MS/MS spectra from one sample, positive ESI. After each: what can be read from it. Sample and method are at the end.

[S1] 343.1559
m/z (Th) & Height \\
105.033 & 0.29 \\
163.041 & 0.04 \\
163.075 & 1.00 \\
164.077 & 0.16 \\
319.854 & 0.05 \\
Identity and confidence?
Tentatively Di(propylene glycol) dibenzoate, CC(COCC(C)OC(=O)c1ccccc1)OC(=O)c1ccccc1 or a related isomer (C20H22O5, [M+H]+). This scan alone may not settle the call. (p = 0.66). Elutes at 682 s.
Peaks: 105.033 C7H5O+; 163.075 C10H11O2+
Structure candidates for C20H22O5 [M+H]+, most likely first: 0.42 Di(propylene glycol) dibenzoate, CC(COCC(C)OC(=O)c1ccccc1)OC(=O)c1ccccc1; 0.07 2-(2-benzoyloxypropoxy)propyl benzoate, CC(COC(=O)c1ccccc1)OCC(C)OC(=O)c1ccccc1; 0.04 3-(3-benzoyloxypropoxy)propyl benzoate, O=C(OCCCOCCCOC(=O)c1ccccc1)c1ccccc1; 0.47 not listed

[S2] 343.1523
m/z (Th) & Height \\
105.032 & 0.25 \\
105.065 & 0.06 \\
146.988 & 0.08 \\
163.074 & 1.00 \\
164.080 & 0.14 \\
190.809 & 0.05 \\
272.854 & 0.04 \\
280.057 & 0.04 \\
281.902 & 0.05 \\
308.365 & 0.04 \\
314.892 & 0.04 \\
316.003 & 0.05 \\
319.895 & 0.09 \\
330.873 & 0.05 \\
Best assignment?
Composition C20H23O5+; not identified further. This scan alone may not settle the call. Elutes at 686 s.

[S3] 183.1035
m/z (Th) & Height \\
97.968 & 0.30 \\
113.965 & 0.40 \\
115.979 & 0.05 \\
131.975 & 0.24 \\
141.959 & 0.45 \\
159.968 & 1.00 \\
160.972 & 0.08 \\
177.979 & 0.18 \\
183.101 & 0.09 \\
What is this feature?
Likely inorganic or metal-containing ion. (p = 0.80). Elutes at 693 s.

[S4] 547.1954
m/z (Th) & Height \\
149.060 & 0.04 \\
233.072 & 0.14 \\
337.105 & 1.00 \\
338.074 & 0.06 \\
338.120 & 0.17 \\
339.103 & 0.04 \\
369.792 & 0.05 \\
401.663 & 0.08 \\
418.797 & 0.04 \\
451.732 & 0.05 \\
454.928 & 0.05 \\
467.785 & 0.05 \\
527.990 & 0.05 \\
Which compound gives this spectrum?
Formula candidates: C23H35N2O11S+ 0.14. Elutes at 695 s.

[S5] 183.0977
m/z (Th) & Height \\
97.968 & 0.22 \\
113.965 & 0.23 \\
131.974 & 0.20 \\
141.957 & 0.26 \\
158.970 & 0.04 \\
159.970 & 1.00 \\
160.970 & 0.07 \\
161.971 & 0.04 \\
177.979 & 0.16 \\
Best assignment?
Likely inorganic or metal-containing ion. (p = 0.80). Elutes at 698 s.

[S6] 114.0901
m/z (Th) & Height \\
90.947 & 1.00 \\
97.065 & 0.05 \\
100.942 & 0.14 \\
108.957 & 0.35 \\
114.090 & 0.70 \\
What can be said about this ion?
Likely inorganic or metal-containing ion. This scan alone may not settle the call. (p = 0.70). Elutes at 702 s.

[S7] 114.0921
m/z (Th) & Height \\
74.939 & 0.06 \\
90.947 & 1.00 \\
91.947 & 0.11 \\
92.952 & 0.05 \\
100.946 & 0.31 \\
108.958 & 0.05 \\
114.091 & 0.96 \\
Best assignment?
Composition C6H12NO+; not identified further. This scan alone may not settle the call. Elutes at 712 s.

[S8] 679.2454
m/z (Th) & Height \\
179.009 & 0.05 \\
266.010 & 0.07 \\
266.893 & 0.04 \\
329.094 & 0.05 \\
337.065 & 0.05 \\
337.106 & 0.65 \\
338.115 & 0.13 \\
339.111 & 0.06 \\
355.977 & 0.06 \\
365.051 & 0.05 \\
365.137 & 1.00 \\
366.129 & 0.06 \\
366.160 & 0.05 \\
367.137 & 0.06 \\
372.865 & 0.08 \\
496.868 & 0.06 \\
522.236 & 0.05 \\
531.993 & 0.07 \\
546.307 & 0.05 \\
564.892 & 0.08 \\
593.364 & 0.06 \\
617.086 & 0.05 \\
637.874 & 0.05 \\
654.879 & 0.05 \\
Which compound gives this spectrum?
C35H35N8O5S+; most likely C35H34N8O5S as [M+H]+. No structure assigned. (p = 0.75). Elutes at 727 s.
Peaks: 266.010 C11H8NO5S+; 522.236 C32H32N3O4+
Structure candidates for C35H34N8O5S [M+H]+, most likely first: 0.31 [C-]#[N+]C(=Cc1cc2c(s1)-c1ccc(N(C)CCOC(=O)NCc3ccc(COc4nc(N)nc5nc[nH]c45)cc3)cc1C2(C)C)C(=O)OC; 0.10 COC(=O)C(C#N)=Cc1cc2c(s1)-c1ccc(N(C)CCOC(=O)NCc3ccc(COc4nc(N)nc5nc[nH]c45)cc3)cc1C2(C)C; 0.59 not listed

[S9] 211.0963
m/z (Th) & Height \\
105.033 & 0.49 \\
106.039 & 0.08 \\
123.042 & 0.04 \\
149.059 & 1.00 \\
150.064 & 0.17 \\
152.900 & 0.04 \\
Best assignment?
Likely 2-(2-Hydroxyethoxy)ethyl benzoate, O=C(OCCOCCO)c1ccccc1 (C11H14O4, [M+H]+). Likely class: Benzene and substituted derivatives. This scan alone may not settle the call. (p = 0.77). Elutes at 730 s.
Peaks: 105.033 C7H5O+ benzoyl; 149.059 C9H9O2+ (loss of C2H6O2)
Structure candidates for C11H14O4 [M+H]+, most likely first: 0.77 2-(2-Hydroxyethoxy)ethyl benzoate, O=C(OCCOCCO)c1ccccc1; 0.23 not listed

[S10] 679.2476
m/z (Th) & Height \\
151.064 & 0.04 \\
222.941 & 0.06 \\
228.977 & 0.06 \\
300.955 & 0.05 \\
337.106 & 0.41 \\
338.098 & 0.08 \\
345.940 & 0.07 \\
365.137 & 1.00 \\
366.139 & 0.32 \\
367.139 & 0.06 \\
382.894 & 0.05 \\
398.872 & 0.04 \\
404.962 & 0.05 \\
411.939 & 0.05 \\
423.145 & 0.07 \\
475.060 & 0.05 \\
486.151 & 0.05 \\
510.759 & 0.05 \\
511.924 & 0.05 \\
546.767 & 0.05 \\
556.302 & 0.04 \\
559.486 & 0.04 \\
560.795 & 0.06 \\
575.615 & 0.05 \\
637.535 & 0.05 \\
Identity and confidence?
Ion formula probably C35H35N8O5S+. This scan alone may not settle the call. (p = 0.72). Elutes at 734 s.
Structure candidates for C35H34N8O5S [M+H]+, most likely first: 0.13 [C-]#[N+]C(=Cc1cc2c(s1)-c1ccc(N(C)CCOC(=O)NCc3ccc(COc4nc(N)nc5nc[nH]c45)cc3)cc1C2(C)C)C(=O)OC; 0.07 COC(=O)C(C#N)=Cc1cc2c(s1)-c1ccc(N(C)CCOC(=O)NCc3ccc(COc4nc(N)nc5nc[nH]c45)cc3)cc1C2(C)C; 0.80 not listed

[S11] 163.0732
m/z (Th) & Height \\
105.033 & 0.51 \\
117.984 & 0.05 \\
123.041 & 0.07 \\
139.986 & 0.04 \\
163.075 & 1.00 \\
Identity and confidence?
C10H11O2+; most likely C10H10O2 as [M+H]+. No structure assigned. (p = 0.70). Elutes at 743 s.
Peaks: 105.033 C7H5O+ (loss of C3H6O); 163.075 precursor
Structure candidates for C10H10O2 [M+H]+, most likely first: 0.11 Benzoylacetone, CC(=O)CC(=O)c1ccccc1; 0.11 1-hexa-1,3,5-triynoxybutan-2-ol, C#CC#CC#COCC(O)CC; 0.11 1-(7-methoxycyclohepta-1,3,4,6-tetraen-1-yl)ethanone, COC1=CC=C=CC=C1C(C)=O; 0.11 3-methyl-2,4-benzodioxepine, CC1OC=c2ccccc2=CO1; 0.08 Allyl benzoate, C=CCOC(=O)c1ccccc1; 0.48 not listed

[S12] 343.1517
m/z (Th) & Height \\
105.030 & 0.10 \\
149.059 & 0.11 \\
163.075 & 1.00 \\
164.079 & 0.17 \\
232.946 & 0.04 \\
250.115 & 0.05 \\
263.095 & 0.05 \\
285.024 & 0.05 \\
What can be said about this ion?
Tentatively Di(propylene glycol) dibenzoate, CC(COCC(C)OC(=O)c1ccccc1)OC(=O)c1ccccc1 or a related isomer (C20H22O5, [M+H]+). This scan alone may not settle the call. (p = 0.67). Elutes at 744 s.
Peaks: 149.059 C9H9O2+; 163.075 C10H11O2+
Structure candidates for C20H22O5 [M+H]+, most likely first: 0.31 Di(propylene glycol) dibenzoate, CC(COCC(C)OC(=O)c1ccccc1)OC(=O)c1ccccc1; 0.08 2-(2-benzoyloxypropoxy)propyl benzoate, CC(COC(=O)c1ccccc1)OCC(C)OC(=O)c1ccccc1; 0.06 3-(3-benzoyloxypropoxy)propyl benzoate, O=C(OCCCOCCCOC(=O)c1ccccc1)c1ccccc1; 0.05 2-(1-benzoyloxypropan-2-yloxy)propyl benzoate, CC(COC(=O)c1ccccc1)OC(C)COC(=O)c1ccccc1; 0.50 not listed

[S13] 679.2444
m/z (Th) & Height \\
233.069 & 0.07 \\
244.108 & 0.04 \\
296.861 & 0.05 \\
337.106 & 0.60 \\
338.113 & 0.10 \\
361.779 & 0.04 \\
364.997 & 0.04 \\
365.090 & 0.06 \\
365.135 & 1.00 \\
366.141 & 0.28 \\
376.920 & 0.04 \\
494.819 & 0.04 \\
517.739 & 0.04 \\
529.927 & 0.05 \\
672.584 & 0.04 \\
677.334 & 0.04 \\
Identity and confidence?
Ion formula probably C35H35N8O5S+. This scan alone may not settle the call. (p = 0.73). Elutes at 750 s.
Structure candidates for C35H34N8O5S [M+H]+, most likely first: 0.19 [C-]#[N+]C(=Cc1cc2c(s1)-c1ccc(N(C)CCOC(=O)NCc3ccc(COc4nc(N)nc5nc[nH]c45)cc3)cc1C2(C)C)C(=O)OC; 0.08 COC(=O)C(C#N)=Cc1cc2c(s1)-c1ccc(N(C)CCOC(=O)NCc3ccc(COc4nc(N)nc5nc[nH]c45)cc3)cc1C2(C)C; 0.73 not listed

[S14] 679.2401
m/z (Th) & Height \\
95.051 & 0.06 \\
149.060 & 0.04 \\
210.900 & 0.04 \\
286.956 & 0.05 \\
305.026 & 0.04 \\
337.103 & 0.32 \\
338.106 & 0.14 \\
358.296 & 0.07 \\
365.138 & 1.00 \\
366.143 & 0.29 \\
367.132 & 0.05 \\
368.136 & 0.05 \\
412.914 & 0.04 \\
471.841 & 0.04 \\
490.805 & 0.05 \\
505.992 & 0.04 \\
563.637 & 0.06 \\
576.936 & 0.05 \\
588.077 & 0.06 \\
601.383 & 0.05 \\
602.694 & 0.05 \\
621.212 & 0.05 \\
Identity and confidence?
Ion formula probably C35H35N8O5S+. This scan alone may not settle the call. (p = 0.70). Elutes at 759 s.
Peaks: 368.136 C18H18N5O4+
Structure candidates for C35H34N8O5S [M+H]+, most likely first: 0.19 [C-]#[N+]C(=Cc1cc2c(s1)-c1ccc(N(C)CCOC(=O)NCc3ccc(COc4nc(N)nc5nc[nH]c45)cc3)cc1C2(C)C)C(=O)OC; 0.07 COC(=O)C(C#N)=Cc1cc2c(s1)-c1ccc(N(C)CCOC(=O)NCc3ccc(COc4nc(N)nc5nc[nH]c45)cc3)cc1C2(C)C; 0.74 not listed

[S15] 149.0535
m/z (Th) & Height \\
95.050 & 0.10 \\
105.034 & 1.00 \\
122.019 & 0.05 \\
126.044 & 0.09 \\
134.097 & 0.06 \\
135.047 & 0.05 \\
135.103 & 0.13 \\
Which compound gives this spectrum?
No confident match or formula. Elutes at 760 s.

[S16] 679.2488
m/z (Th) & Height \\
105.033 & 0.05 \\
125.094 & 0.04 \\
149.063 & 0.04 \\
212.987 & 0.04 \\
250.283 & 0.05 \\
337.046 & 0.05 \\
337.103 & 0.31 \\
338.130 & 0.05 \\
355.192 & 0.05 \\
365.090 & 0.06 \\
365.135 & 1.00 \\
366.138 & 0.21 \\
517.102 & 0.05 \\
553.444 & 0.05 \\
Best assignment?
Ion formula probably C35H35N8O5S+. This scan alone may not settle the call. (p = 0.74). Elutes at 767 s.
Peaks: 105.033 C7H5O+; 149.063 C6H13O2S+
Structure candidates for C35H34N8O5S [M+H]+, most likely first: 0.19 [C-]#[N+]C(=Cc1cc2c(s1)-c1ccc(N(C)CCOC(=O)NCc3ccc(COc4nc(N)nc5nc[nH]c45)cc3)cc1C2(C)C)C(=O)OC; 0.11 COC(=O)C(C#N)=Cc1cc2c(s1)-c1ccc(N(C)CCOC(=O)NCc3ccc(COc4nc(N)nc5nc[nH]c45)cc3)cc1C2(C)C; 0.70 not listed

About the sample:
Species: Homo sapiens
Acquired on: maXis
Sample metadata: material: feces
Title: Danone fermentation study
MassIVE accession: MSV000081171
